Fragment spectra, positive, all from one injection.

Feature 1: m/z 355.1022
strong (>30%): 163.039 [C9H7O3+]
medium (5-30%): 107.052 117.030 135.044 [C8H7O2+] 136.062 145.029 [C9H5O2+] 152.057 164.043
weak (<5%): 89.039 [C7H5+] 100.116 109.103 111.043 139.038 [C7H7O3+] 148.057 154.091 173.010 196.105 208.008
Call: C16H19O9+; most likely C16H18O9 as [M+H]+. No structure assigned. Class: Cinnamic acids and derivatives. RT = 66 s.
Candidates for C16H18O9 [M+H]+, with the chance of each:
- Chlorogenic Acid, O=C(C=Cc1ccc(O)c(O)c1)OC1CC(O)(C(=O)O)CC(O)C1O (0.10)
- 3-O-caffeoyl-2-(2-propyl)-2-hydroxybutanedioic acid, CC(C)C(O)(C(=O)O)C(OC(=O)C=Cc1ccc(O)c(O)c1)C(=O)O (0.08)
- O=C(C=Cc1ccc(O)c(O)c1)OC1CC(O)CC(O)(C(=O)O)C1O (0.05)
- something else (0.77)

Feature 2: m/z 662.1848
strong (>30%): 162.022 [C5H8NO3S+] 163.040 [C9H7O3+] 179.049 308.090
medium (5-30%): 130.053 139.038 164.036 165.056 170.026 [C7H8NO2S+] 177.030 [C8H5N2O3+] 181.045 [C4H9N2O6+] 231.048 233.060 245.057 [C12H9N2O4+] 291.061 [C13H11N2O6+] 309.091 319.085 662.188 [C26H36N3O15S+ (precursor)]
Call: C26H36N3O15S+; most likely C26H35N3O15S as [M+H]+. No structure assigned. Class: Carboxylic acids and derivatives. RT = 62 s

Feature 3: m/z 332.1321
strong (>30%): 108.080 [C7H10N+] 152.070 [C8H10NO2+] 314.121 [C14H20NO7+ (loss of H2O)]
medium (5-30%): 106.065 [C7H8N+] 109.083 124.075 [C7H10NO+] 134.060 [C8H8NO+] 136.075 [C8H10NO+] 153.074 154.082 170.081 [C8H12NO3+] 332.132 [C14H22NO8+ (precursor)]
weak (<5%): 123.068 125.076 127.040 137.078 150.057 315.126
Call: [M+H]+ of C14H21NO8; a weak lead is Pyridoxine + O-Hex, Cc1ncc(COC2OC(CO)C(O)C(O)C2O)c(CO)c1O or something close to it. RT = 31 s.
Candidates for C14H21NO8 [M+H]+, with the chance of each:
- Pyridoxine + O-Hex, Cc1ncc(COC2OC(CO)C(O)C(O)C2O)c(CO)c1O (0.24)
- Cc1ncc(COCC2OC(O)C(O)C(O)C2O)c(CO)c1O (0.06)
- Cc1ncc(COC2(CO)OC(CO)C(O)C2O)c(CO)c1O (0.04)
- something else (0.66)

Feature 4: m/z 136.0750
strong (>30%): 91.053 [C7H7+ (loss of CH3NO)] 107.049 [C7H7O+ (loss of CH3N)]
medium (5-30%): 79.056 79.904 91.079 92.056 93.056 94.037 94.065 [C6H8N+ (loss of C2H2O)] 103.053 106.060 109.060 117.055 118.040 118.062 119.031 119.049 [C8H7O+ (loss of NH3)] 136.075 [C8H10NO+ (precursor)]
Call: The ion is C8H10NO+. A better scan would help confirm this. RT = 37 s

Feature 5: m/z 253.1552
strong (>30%): 123.044 [C7H7O2+ (piece *Cc1ccc(O)c(O)c1)]
medium (5-30%): 124.048 137.059 [C8H9O2+ (piece *CCc1ccc(O)c(O)c1)] 165.055 [C9H9O3+ (piece *C(=O)CCc1ccc(O)c(O)c1)] 236.127 [C13H18NO3+ (loss of NH3)]
weak (<5%): 119.050 138.062 166.057 237.131 253.155 [C13H21N2O3+ (precursor)]
Call: [M+H]+ of C13H20N2O3, probably N-(4-aminobutyl)-3-(3,4-dihydroxyphenyl)propanimidic acid, NCCCCNC(=O)CCc1ccc(O)c(O)c1. RT = 58 s.
Candidates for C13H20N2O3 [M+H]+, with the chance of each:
- N-(4-aminobutyl)-3-(3,4-dihydroxyphenyl)propanimidic acid, NCCCCNC(=O)CCc1ccc(O)c(O)c1 (0.72)
- something else (0.28)

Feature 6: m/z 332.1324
strong (>30%): 108.080 [C7H10N+] 152.070 [C8H10NO2+] 314.122 [C14H20NO7+ (loss of H2O)]
medium (5-30%): 106.066 [C7H8N+] 109.083 123.066 [C4H11O4+] 124.075 [C7H10NO+] 134.059 [C8H8NO+] 136.075 [C8H10NO+] 153.073 170.081 [C8H12NO3+] 332.131 [C14H22NO8+ (precursor)]
weak (<5%): 97.031 109.024 154.082 165.052 182.080 315.124
Call: [M+H]+ of C14H21NO8; a weak lead is Pyridoxine + O-Hex, Cc1ncc(COC2OC(CO)C(O)C(O)C2O)c(CO)c1O or something close to it. Class: Pyridines and derivatives. RT = 33 s.
Candidates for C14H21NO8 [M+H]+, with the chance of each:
- Pyridoxine + O-Hex, Cc1ncc(COC2OC(CO)C(O)C(O)C2O)c(CO)c1O (0.24)
- Cc1ncc(COCC2OC(O)C(O)C(O)C2O)c(CO)c1O (0.06)
- Cc1ncc(COC2(CO)OC(CO)C(O)C2O)c(CO)c1O (0.04)
- something else (0.66)

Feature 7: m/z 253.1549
strong (>30%): 123.044 [C7H7O2+] 165.056 236.130
medium (5-30%): 97.028 [C5H5O2+] 105.040 107.051 117.033 [C8H5O+] 124.002 125.053 135.045 [C8H7O2+] 136.974 137.060 [C8H9O2+] 152.047 163.040 165.081 166.052 187.046 236.056
Call: C13H21N2O3+; most likely C13H20N2O3 as [M+H]+. No structure assigned. RT = 62 s.
Candidates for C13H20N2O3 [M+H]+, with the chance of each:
- N-(4-aminobutyl)-3-(3,4-dihydroxyphenyl)propanimidic acid, NCCCCNC(=O)CCc1ccc(O)c(O)c1 (0.14)
- NCCCCNC(=O)CCc1cc(O)cc(O)c1 (in silico) (0.05)
- N-(4-aminobutyl)-3-(2,4-dihydroxyphenyl)propanamide, NCCCCNC(=O)CCc1ccc(O)cc1O (in silico) (0.03)
- something else (0.78)

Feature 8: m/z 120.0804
strong (>30%): 91.054 [C7H7+ (loss of CH3N)] 103.054 [C8H7+ (loss of NH3)]
medium (5-30%): 77.039 [C6H5+ (loss of C2H5N)] 77.052 78.042 92.059 93.062 102.045 103.077 103.140 104.055 117.056 118.063 120.078
weak (<5%): 77.111 90.040 105.055 106.060
Call: The ion is C8H10N+. A better scan would help confirm this. RT = 53 s

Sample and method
Organism: Solanum tuberosum
Acquired on: maXis Impact
Run details: method: C18 reversed-phase, positive polarity, maXis Impact; treatment: Microwaved; strain: Purple Majesty; flesh color: Purple; material: potato tuber
Study: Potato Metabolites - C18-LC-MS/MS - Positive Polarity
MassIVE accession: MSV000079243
